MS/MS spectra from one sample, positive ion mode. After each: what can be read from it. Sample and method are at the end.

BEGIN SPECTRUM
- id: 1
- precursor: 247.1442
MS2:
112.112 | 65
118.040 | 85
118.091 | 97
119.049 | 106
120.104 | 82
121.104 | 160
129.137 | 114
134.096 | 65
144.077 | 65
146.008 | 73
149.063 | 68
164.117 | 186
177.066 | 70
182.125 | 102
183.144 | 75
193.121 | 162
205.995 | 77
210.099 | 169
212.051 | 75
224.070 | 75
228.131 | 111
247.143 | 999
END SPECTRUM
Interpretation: Tentative composition C14H19N2O2+. This spectrum alone may not be enough to confirm it. Eluted at 2.6 min.

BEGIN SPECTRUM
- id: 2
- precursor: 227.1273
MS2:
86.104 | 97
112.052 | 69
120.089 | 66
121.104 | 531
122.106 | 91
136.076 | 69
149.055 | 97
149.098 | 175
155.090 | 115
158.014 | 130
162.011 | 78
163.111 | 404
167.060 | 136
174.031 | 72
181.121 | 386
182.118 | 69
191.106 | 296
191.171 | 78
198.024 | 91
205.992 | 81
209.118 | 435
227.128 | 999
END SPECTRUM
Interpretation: Ion formula C12H19O4+; adduct and structure open. Eluted at 2.6 min.

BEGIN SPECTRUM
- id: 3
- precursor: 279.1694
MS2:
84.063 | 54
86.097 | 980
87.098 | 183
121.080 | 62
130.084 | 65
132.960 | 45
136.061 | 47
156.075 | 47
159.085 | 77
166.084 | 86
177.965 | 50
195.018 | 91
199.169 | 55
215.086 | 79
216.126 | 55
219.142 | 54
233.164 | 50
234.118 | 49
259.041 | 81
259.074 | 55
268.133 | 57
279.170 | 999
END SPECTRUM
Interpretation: Tentative composition C15H23N2O3+. (p = 0.59). Eluted at 2.5 min.
Peak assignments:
  86.097: C5H12N+ (C10H11NO3 lost)
  233.164: C14H21N2O+ (CH2O2 lost)
  279.170: precursor

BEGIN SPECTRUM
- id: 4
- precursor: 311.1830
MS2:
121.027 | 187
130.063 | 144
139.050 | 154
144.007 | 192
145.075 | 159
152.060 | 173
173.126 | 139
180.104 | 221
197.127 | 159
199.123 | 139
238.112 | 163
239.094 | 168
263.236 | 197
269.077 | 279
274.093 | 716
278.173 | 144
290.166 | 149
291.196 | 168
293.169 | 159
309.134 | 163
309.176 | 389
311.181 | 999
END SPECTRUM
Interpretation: Low-mass fragments fit 145.075 C9H9N2+. Eluted at 2.6 min.

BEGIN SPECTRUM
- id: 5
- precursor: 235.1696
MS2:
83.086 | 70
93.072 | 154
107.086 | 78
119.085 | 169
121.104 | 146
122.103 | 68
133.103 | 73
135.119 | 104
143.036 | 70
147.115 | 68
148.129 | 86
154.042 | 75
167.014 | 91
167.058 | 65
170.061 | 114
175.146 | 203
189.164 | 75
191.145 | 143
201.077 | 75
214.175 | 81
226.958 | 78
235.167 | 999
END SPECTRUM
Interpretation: Neutral losses: CH2O2 to 189.164. Low-mass fragments fit 119.085 C9H11+, 107.086 C8H11+, 83.086 C6H11+. Eluted at 2.6 min.

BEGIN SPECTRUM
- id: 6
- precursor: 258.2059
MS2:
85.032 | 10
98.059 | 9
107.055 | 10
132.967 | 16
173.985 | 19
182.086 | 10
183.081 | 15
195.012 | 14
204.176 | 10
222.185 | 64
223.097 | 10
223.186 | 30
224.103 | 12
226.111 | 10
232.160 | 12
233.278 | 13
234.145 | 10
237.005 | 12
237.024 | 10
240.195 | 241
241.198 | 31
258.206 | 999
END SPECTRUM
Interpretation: Ion C14H28NO3+, likely [M+H]+ of C14H27NO3; structure open. (p = 0.81). Eluted at 2.5 min.
Peak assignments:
  222.185: C14H24NO+ (2 H2O lost)
  240.195: C14H26NO2+ (H2O lost)
  258.206: precursor

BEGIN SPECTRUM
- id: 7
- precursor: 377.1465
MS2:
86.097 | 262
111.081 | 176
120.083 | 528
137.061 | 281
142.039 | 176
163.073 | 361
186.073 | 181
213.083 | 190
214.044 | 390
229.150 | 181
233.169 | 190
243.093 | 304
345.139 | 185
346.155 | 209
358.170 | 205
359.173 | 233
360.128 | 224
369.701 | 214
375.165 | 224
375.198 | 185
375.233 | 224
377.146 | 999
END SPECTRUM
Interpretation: Tentative composition C20H22N2NaO4+. This scan alone may not settle the call. Some main peaks are unassigned, so the spectrum may be mixed. Eluted at 2.4 min.

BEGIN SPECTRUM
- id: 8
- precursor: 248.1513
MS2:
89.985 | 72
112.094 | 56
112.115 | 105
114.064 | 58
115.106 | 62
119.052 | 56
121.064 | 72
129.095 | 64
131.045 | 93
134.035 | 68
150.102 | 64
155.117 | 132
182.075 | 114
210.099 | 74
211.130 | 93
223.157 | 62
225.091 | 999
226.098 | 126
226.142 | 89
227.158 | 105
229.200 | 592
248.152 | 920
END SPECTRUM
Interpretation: Low-mass fragments fit 150.102 C8H12N3+. Eluted at 2.4 min.

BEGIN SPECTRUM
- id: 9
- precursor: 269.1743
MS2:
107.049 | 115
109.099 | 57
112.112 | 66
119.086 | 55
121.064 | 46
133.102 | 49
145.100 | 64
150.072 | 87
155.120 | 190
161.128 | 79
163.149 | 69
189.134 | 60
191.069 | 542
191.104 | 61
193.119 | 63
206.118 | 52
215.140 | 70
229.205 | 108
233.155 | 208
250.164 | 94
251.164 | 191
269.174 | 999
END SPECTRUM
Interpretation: Ion formula C15H25O4+; adduct and structure open. This scan alone may not settle the call. Eluted at 2.4 min.

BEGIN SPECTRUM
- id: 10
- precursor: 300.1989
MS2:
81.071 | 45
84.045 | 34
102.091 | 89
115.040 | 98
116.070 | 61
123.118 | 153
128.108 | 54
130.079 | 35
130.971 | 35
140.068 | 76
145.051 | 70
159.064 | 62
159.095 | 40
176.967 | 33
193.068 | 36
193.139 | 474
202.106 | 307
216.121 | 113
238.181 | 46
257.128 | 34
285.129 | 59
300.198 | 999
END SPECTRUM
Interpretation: Low-mass fragments fit 116.070 C5H10NO2+, 84.045 C4H6NO+. Eluted at 2.5 min.

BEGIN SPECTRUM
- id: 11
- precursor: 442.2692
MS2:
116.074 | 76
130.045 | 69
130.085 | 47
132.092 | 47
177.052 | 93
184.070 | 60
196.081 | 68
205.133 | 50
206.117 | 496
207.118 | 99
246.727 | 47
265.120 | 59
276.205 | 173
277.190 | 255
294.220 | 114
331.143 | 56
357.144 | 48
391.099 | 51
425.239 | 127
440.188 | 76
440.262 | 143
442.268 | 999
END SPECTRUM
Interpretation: Tentative composition C25H36N3O4+. Eluted at 2.6 min.

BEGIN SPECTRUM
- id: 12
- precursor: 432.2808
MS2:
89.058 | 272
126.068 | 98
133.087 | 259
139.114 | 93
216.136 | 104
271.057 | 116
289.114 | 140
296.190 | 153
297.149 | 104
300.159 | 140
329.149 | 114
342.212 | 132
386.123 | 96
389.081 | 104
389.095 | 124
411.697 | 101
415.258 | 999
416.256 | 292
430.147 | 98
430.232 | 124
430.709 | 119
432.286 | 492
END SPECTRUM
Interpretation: Tentative composition C18H42NO10+. This spectrum alone may not be enough to confirm it. Eluted at 2.6 min.

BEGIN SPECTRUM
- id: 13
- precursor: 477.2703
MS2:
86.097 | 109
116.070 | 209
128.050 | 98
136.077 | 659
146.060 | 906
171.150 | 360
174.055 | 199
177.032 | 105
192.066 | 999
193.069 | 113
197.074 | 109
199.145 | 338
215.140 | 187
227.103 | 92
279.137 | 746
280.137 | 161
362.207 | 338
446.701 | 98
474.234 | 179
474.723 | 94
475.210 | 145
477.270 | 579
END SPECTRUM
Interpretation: Tentative composition C24H37N4O6+. Eluted at 2.4 min.

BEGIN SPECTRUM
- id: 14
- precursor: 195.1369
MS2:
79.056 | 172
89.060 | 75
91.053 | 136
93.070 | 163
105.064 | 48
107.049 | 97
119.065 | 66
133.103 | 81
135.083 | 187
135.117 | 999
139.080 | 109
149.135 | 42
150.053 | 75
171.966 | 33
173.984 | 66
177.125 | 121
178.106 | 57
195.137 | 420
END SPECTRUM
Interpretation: Tentative composition C12H19O2+. Another ion of the same compound would help confirm this. (p = 0.82). Eluted at 2.6 min.
Peak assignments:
  91.053: C7H7+ (C5H12O2 lost)
  93.070: C7H9+ (C5H10O2 lost)
  107.049: C7H7O+ (C5H12O lost)
  135.117: C10H15+ (C2H4O2 lost)
  195.137: precursor

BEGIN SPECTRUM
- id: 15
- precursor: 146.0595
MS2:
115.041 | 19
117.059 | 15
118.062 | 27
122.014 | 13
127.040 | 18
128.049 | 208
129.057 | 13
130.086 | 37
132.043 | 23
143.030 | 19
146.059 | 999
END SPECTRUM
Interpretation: Ion formula C9H8NO+; adduct and structure open. This scan alone may not settle the call. (p = 0.98). Eluted at 2.4 min.
Peak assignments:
  128.049: C9H6N+ (H2O lost)
  132.043: C8H6NO+ (CH2 lost)
  146.059: precursor

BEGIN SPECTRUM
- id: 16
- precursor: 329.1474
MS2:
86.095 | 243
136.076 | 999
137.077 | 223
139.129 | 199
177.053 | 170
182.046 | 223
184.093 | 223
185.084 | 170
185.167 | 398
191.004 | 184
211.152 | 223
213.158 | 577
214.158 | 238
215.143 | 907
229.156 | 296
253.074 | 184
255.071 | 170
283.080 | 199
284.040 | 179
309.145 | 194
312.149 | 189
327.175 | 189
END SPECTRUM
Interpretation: Low-mass fragments fit 136.076 C8H10NO+. Often a marker: 136.076 (tyrosine immonium); isomers are possible. Eluted at 2.4 min.

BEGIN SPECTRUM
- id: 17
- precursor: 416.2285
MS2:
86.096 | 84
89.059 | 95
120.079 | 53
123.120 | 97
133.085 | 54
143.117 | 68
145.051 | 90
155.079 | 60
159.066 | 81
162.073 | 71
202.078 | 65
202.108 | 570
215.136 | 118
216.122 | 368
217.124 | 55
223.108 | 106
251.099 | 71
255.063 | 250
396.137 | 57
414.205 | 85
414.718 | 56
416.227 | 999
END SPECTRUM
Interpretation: Low-mass fragments fit 159.066 C8H7N4+, 89.059 C4H9O2+, 86.096 C5H12N+. Often a marker: 89.059 (polyethylene glycol unit); isomers are possible. Ranked ion formulas (unconfirmed): C21H30N5O4+, score 0.10. Eluted at 2.5 min.

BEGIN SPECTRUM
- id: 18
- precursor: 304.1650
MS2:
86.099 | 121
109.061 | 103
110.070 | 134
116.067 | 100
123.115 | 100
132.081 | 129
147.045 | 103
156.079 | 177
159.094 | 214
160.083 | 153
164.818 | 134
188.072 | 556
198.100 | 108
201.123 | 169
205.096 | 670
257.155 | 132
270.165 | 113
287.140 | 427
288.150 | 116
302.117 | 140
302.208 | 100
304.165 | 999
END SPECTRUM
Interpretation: Likely Val-trp, CC(C)C(N)C(=O)NC(Cc1c[nH]c2ccccc12)C(=O)O or a close isomer (C16H21N3O3, [M+H]+). Eluted at 2.4 min.

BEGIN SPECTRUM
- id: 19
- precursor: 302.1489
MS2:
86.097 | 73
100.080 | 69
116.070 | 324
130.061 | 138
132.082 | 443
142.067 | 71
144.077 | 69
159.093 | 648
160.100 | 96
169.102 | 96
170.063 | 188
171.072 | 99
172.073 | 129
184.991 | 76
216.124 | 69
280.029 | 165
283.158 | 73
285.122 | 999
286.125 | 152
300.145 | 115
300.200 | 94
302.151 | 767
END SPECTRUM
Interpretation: Neutral losses: NH3 to 285.122. Low-mass fragments fit 144.077 C5H10N3O2+. Eluted at 2.5 min.

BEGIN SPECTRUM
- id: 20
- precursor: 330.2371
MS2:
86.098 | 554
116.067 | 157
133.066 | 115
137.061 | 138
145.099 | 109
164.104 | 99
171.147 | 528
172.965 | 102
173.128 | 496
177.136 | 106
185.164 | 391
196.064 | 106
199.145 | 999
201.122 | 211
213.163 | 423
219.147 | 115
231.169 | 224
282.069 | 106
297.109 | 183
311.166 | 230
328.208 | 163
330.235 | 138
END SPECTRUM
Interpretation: Tentative composition C16H32N3O4+. This scan alone may not settle the call. Eluted at 2.5 min.

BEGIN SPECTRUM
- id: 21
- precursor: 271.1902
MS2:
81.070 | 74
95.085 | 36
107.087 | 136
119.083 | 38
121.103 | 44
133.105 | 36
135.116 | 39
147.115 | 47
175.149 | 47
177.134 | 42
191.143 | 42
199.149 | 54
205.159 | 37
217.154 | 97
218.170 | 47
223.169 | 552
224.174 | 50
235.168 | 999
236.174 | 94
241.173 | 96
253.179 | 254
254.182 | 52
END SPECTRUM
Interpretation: Ion C15H27O4+, likely [M+H]+ of C15H26O4; structure open. (p = 0.81). Eluted at 2.6 min.
Peak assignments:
  81.070: C6H9+ (C9H18O4 lost)
  191.143: C13H19O+ (C2H8O3 lost)
  199.149: C15H19+ (H8O4 lost)
  223.169: C14H23O2+ (CH4O2 lost)
  235.168: C15H23O2+ (2 H2O lost)
  253.179: C15H25O3+ (H2O lost)

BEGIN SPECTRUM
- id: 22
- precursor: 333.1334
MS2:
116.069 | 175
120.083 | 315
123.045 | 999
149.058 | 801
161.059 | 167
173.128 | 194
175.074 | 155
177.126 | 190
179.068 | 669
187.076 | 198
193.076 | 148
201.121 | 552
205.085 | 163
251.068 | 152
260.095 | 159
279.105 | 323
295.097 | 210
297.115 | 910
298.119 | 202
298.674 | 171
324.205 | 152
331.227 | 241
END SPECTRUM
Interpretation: Neutral losses: C6H10O4 to 187.076. Low-mass fragments fit 173.128 C8H17N2O2+, 123.045 C7H7O2+. Eluted at 2.6 min.

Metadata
Sample origin: Mus musculus
MS platform: maXis
Data set: CalTech murine model autism study
